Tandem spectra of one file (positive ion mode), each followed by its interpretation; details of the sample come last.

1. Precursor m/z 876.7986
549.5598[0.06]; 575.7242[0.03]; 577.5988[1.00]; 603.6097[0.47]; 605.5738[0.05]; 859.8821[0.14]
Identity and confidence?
Ion formula probably C55H106NO6+. A better scan would help confirm this. Retention 28.2 min.

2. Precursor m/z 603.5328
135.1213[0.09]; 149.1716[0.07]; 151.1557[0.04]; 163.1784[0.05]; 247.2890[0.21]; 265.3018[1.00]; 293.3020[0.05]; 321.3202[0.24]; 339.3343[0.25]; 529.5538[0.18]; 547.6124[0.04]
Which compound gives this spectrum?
Ion formula probably C39H71O4+. A better scan would help confirm this. Much of the strong signal is not assigned to this ion. Retention 28.2 min.

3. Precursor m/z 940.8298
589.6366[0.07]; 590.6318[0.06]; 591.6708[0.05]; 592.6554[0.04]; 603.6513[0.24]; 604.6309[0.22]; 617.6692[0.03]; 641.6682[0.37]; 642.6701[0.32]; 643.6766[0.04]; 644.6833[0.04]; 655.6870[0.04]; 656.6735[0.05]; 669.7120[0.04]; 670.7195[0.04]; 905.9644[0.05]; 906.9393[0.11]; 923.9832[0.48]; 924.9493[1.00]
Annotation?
Ion formula probably C60H110NO6+. Much of the strong signal is not assigned to this ion. Retention 28.2 min.

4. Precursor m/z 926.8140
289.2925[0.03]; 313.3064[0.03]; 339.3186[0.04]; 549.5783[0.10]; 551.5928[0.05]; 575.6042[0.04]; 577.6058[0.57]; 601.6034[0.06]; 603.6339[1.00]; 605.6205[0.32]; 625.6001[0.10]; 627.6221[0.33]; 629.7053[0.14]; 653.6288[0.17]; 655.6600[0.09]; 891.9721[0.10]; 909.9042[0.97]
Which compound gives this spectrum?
Ion formula probably C59H108NO6+. Retention 28.2 min.

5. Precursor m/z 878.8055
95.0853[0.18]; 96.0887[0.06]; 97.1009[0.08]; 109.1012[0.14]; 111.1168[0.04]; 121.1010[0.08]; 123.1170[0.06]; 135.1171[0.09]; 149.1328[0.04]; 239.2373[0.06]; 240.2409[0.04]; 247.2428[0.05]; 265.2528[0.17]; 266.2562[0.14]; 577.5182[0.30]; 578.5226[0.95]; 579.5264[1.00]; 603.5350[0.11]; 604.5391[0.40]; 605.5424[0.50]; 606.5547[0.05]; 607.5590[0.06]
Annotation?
Ion formula C55H106NO6+; adduct and structure open. What was isolated is the M+2 isotope of that ion. Retention 28.2 min.

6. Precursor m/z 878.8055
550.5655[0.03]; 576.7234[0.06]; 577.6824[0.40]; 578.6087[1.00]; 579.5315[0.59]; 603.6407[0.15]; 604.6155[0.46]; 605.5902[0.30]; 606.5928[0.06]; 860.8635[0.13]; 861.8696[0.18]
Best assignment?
Ion formula C55H106NO6+; adduct and structure open. What was isolated is the M+2 isotope of that ion. Retention 28.2 min.

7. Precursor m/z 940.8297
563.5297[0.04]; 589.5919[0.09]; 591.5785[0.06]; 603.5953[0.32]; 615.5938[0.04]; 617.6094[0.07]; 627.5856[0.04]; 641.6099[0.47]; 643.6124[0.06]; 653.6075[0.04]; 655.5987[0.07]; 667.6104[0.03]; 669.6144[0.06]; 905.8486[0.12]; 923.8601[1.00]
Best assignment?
Ion formula probably C60H110NO6+. Much of the strong signal is not assigned to this ion. Retention 28.2 min.

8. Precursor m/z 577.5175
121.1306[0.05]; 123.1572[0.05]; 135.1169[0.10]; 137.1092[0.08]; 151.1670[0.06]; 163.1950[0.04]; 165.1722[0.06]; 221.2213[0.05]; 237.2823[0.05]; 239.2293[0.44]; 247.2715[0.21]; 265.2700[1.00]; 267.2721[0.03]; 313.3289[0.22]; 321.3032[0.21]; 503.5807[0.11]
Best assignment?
Ion formula C37H69O4+; adduct and structure open. A better scan would help confirm this. Retention 28.2 min.

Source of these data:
Organism: Homo sapiens
Mass spectrometer: LTQ Orbitrap Velos
Preparation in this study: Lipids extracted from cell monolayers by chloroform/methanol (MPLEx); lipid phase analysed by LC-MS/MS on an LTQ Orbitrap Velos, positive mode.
Run details: material: hepatocarcinoma cell line cells; treatment: mock infection (no virus); method: lipidomics LC-MS/MS positive mode, LTQ Orbitrap Velos; extract: chloroform/methanol lipid phase (MPLEx); time: 72 h
Data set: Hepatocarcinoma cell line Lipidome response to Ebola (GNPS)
